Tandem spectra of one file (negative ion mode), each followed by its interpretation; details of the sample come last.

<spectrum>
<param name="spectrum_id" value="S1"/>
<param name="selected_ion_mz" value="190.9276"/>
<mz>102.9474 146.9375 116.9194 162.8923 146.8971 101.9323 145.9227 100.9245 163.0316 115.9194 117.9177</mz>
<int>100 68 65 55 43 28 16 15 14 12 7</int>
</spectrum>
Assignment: Likely inorganic or metal-containing ion. The spectrum may be mixed. Observed at 3.2 min. Energy setting: 21.5.

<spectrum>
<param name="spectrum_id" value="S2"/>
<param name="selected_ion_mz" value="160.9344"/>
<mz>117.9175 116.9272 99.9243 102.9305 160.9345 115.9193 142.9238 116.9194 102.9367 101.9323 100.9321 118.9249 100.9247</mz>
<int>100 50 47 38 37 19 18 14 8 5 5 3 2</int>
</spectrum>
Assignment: Likely inorganic or metal-containing ion. The spectrum may be mixed. Observed at 3.3 min. Energy setting: 21.5.

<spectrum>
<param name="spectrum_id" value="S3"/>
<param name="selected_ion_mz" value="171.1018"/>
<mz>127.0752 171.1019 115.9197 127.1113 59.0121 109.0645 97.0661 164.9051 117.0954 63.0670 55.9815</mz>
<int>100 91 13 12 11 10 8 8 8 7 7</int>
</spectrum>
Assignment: No confident formula. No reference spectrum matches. The spectrum may be mixed. Observed at 3.3 min. Energy setting: 21.5.

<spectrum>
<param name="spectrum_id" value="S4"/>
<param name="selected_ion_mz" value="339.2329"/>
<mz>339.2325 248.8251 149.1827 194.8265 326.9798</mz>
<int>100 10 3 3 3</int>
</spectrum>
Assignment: Composition C23H31O2-; not identified further. This scan alone may not settle the call. Observed at 3.2 min. Energy setting: 21.5.

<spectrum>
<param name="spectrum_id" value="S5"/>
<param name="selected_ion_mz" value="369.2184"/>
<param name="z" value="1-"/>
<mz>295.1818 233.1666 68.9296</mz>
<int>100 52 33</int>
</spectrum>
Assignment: Tentative composition C22H29N2O3-. Observed at 3.3 min. Energy setting: 21.5.
Annotated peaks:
- m/z 295.1818 C19H23N2O- (C3H6O2 lost)
- m/z 233.1666 C14H21N2O-

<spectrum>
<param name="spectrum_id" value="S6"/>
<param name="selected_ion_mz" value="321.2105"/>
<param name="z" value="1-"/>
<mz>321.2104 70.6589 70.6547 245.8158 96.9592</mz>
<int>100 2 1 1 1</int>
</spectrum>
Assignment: Tentative composition C16H33O4S-. This scan alone may not settle the call. Observed at 3.3 min. Energy setting: 21.5.

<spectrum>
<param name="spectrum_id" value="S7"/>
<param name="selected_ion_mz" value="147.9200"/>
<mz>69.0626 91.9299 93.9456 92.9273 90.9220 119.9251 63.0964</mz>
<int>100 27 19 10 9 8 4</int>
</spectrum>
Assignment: Likely inorganic or metal-containing ion. Observed at 3.3 min. Energy setting: 21.5.

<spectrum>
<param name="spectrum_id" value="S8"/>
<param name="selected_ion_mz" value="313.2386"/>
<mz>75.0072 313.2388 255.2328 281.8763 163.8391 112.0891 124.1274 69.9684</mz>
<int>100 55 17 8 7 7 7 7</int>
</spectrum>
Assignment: Ion C18H33O4-, likely [M-H]- of C18H34O4; structure open. Observed at 3.3 min. Energy setting: 21.5.

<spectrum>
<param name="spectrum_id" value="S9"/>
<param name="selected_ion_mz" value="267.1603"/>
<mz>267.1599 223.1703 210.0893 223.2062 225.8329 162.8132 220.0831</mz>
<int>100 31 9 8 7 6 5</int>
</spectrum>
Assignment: Composition C15H23O4-; not identified further. This scan alone may not settle the call. Observed at 3.3 min. Energy setting: 21.5.
Annotated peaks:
- m/z 267.1599 C15H23O4- (precursor)
- m/z 223.1703 C14H23O2- (CO2 lost)
- m/z 210.0893 C11H14O4-•

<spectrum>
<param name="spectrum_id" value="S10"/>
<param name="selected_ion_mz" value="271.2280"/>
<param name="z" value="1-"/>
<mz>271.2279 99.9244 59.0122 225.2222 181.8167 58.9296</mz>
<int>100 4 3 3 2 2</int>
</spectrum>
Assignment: Tentative composition C16H31O3-. Observed at 3.3 min. Energy setting: 21.5.

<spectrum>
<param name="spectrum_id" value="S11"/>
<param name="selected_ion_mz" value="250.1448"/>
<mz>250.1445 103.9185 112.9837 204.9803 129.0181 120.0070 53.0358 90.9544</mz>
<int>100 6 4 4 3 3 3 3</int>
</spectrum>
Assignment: Likely inorganic or metal-containing ion. This scan alone may not settle the call. Observed at 3.3 min. Energy setting: 21.5.

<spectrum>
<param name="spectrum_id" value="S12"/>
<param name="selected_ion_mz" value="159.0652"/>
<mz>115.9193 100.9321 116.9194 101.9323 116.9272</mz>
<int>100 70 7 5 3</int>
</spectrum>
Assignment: Likely inorganic or metal-containing ion. The spectrum may be mixed. Observed at 3.2 min. Energy setting: 21.5.

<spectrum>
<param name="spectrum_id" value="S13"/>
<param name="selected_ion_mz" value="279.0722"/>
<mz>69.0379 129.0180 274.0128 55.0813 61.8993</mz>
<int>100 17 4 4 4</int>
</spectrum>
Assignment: Tentative composition C10H15O9-. This scan alone may not settle the call. Some main peaks are unassigned, so the spectrum may be mixed. Observed at 3.2 min. Energy setting: 21.5.

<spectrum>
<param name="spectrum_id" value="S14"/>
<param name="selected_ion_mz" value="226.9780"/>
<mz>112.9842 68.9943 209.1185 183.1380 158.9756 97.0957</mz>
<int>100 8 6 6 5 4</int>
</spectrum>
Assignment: Likely inorganic or metal-containing ion. This scan alone may not settle the call. Observed at 3.3 min. Energy setting: 21.5.

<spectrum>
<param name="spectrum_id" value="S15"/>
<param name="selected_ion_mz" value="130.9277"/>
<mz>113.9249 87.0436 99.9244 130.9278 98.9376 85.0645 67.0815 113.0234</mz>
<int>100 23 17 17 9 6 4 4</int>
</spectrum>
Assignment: Likely inorganic or metal-containing ion. Observed at 3.3 min. Energy setting: 21.5.

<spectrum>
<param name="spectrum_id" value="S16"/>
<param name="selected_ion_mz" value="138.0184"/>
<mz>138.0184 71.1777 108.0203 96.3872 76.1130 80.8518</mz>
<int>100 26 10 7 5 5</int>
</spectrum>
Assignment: Likely inorganic or metal-containing ion. This scan alone may not settle the call. Observed at 3.3 min. Energy setting: 21.5.

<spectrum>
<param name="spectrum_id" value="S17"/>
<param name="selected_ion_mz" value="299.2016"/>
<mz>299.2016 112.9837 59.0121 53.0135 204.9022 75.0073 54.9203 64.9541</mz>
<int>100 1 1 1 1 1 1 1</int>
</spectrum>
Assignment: Tentative composition C20H27O2-. Another ion of the same compound would help confirm this. Observed at 3.2 min. Energy setting: 21.5.

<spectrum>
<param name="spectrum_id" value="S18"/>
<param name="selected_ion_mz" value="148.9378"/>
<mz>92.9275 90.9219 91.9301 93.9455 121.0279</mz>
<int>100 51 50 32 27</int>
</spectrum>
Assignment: Likely inorganic or metal-containing ion. The spectrum may be mixed. Observed at 3.2 min. Energy setting: 21.5.

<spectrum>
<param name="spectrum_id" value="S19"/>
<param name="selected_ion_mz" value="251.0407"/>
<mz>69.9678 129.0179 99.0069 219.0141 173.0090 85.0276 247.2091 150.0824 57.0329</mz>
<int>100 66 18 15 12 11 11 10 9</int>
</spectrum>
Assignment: Composition C8H11O9-; not identified further. Observed at 3.3 min. Energy setting: 21.5.

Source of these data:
Source: Solanum lycopersicum
MS platform: Thermo Q Exactive Plus Orbitrap
Preparation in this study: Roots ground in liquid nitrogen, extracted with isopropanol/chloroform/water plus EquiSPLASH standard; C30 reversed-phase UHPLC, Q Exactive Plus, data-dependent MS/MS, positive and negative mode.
Material: roots
Strain: Moneymaker
Method: C30 reversed phase, negative mode
Extract: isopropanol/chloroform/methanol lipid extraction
Treatment: hypoxia (48 h waterlogging)
Project: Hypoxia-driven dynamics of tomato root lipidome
